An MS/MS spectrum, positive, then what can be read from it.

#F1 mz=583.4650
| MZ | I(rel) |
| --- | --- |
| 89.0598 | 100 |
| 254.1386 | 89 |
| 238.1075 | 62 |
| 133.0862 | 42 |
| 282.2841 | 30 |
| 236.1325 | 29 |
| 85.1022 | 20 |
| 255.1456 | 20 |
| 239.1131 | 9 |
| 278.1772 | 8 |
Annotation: No formula scored well. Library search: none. RT 354 s.

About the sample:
Species: Zea mays
Instrument: Q-Exactive
Preparation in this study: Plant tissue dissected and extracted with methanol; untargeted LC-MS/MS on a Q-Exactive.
Extract: methanol
Treatment: untreated control
Material: corn plant tissue
Project: Corn-Bacillus Interaction V
Tags: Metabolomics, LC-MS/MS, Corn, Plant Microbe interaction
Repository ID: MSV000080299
